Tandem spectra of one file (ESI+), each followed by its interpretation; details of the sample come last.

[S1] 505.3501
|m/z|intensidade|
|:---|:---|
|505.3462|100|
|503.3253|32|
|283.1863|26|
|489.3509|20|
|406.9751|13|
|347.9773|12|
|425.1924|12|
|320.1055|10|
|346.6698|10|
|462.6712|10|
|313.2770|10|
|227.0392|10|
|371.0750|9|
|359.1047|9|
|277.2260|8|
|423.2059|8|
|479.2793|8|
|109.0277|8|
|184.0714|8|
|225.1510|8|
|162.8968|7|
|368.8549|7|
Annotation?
Best ion formula, uncertain: C28H50NaO6+. This scan alone may not settle the call. Eluted at 4.9 min.

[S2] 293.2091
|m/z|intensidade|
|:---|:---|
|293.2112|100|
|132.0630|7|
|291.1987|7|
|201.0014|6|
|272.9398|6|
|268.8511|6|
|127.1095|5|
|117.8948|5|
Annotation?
Composition C16H30NaO3+; not identified further. Another ion of the same compound would help confirm this. Eluted at 4.5 min.

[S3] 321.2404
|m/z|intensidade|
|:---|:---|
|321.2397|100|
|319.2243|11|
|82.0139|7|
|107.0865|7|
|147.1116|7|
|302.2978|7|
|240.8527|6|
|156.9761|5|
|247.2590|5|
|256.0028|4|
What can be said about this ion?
Composition C20H33O3+; not identified further. This scan alone may not settle the call. Eluted at 4.8 min.

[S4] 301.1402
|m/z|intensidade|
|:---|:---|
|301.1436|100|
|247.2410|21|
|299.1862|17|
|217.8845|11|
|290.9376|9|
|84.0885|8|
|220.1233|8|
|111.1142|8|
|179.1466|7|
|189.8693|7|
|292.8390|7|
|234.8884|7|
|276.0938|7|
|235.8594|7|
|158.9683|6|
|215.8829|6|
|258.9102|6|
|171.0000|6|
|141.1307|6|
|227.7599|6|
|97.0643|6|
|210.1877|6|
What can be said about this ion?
Best ion formula, uncertain: C16H22NaO4+. This scan alone may not settle the call. Eluted at 4.7 min.

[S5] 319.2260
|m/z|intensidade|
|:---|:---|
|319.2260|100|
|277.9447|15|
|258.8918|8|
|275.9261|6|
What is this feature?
Best ion formula, uncertain: C20H31O3+. This scan alone may not settle the call. Eluted at 4.6 min.

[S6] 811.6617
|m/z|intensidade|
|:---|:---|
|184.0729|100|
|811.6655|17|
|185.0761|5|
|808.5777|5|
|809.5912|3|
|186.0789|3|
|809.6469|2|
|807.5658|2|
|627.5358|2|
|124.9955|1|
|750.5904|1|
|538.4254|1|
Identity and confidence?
A weak lead: SM 42:3;O2, C47H91N2O6P, [M+H]+. (p = 0.57). Eluted at 4.9 min.
Fragment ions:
- 184.0729 = C5H15NO4P+
- 811.6655 = precursor

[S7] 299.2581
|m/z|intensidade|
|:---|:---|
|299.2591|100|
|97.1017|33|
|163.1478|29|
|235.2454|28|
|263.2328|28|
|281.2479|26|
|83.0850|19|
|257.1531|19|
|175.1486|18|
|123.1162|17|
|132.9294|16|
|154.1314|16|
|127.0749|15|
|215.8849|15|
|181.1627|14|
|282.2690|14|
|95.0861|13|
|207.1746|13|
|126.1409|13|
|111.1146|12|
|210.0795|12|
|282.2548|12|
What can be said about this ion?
Best ion formula, uncertain: C18H35O3+. Eluted at 4.8 min.

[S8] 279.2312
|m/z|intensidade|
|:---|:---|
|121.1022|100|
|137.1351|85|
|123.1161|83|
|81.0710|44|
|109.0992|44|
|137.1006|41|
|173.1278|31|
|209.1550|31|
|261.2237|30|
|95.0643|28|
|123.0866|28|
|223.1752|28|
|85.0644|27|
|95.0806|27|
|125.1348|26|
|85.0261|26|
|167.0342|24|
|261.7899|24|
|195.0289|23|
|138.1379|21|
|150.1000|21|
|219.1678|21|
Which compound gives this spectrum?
Small ions: 121.1022 C9H13+, 81.0710 C6H9+. Formula: undetermined. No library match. Eluted at 5.0 min.

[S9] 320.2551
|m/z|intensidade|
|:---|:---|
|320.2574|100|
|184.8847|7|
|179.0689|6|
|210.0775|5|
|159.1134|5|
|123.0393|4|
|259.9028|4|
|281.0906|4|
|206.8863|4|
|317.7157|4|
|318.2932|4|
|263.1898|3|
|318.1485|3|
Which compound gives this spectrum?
Best ion formula, uncertain: C20H34NO2+. This scan alone may not settle the call. Eluted at 4.6 min.

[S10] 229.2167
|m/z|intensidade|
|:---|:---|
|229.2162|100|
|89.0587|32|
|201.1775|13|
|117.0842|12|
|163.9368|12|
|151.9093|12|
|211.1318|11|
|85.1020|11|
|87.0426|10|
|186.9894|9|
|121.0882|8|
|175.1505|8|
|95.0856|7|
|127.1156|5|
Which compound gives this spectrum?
Ion C14H29O2+, likely [M+H]+ of C14H28O2; structure open. Eluted at 5.1 min.

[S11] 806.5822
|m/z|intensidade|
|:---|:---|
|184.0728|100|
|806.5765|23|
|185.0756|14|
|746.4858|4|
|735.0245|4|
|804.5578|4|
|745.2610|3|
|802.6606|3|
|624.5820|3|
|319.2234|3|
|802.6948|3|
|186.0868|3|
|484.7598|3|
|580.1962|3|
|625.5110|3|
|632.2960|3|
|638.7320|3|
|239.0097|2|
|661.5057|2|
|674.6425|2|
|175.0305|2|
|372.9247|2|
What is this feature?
Best ion formula, uncertain: C45H86KNO6P+. Another ion of the same compound would help confirm this. (p = 0.72). Eluted at 4.9 min.

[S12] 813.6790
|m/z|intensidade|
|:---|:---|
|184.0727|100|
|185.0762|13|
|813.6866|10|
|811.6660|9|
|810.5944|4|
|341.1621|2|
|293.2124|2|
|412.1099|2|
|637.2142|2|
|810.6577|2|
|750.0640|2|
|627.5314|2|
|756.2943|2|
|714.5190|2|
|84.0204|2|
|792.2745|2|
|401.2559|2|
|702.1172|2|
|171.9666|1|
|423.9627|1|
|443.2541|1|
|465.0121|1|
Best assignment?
Probably SM 42:2;O2, C47H93N2O6P, as [M+H]+. (p = 0.86). Eluted at 4.7 min.
Fragment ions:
- 184.0727 = C5H15NO4P+
- 813.6866 = precursor

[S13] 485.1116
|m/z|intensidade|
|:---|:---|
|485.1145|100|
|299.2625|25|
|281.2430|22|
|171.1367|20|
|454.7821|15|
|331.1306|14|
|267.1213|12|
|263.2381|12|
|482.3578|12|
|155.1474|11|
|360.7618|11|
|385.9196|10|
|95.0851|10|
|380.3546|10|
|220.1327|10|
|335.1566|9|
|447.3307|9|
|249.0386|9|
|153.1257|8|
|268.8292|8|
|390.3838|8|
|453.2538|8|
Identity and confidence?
Best ion formula, uncertain: C23H21F3N2NaO3S+. Another ion of the same compound would help confirm this. Eluted at 5.1 min.

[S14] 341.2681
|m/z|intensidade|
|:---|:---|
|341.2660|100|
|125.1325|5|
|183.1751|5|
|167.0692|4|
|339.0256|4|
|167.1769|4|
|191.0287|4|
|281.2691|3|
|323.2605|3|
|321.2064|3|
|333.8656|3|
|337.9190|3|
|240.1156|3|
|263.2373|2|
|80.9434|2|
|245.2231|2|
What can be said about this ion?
Best ion formula, uncertain: C20H37O4+. Eluted at 4.9 min.

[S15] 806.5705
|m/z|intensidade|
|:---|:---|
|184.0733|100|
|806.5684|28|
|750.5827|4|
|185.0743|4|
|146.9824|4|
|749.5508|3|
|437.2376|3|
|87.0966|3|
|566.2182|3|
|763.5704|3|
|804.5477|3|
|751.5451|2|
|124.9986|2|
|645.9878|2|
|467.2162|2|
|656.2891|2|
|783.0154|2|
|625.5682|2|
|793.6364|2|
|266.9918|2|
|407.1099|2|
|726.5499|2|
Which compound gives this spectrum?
Ion C46H81NO8P+, likely [M+H]+ of C46H80NO8P; structure open. Likely class: Glycerophospholipids. (p = 0.90). Eluted at 5.0 min.
Fragment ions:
- 184.0733 = C5H15NO4P+
- 806.5684 = precursor

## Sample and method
Source: Homo sapiens
Instrument: maXis
Preparation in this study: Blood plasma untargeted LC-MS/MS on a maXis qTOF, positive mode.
Clinical group: after antibiotics
Treatment: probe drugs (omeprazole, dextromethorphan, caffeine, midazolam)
Method: LC-MS/MS positive mode maXis
Time: 480 min after dosing
Material: blood plasma
Project: INN - Drug Metabolism Blood
Repository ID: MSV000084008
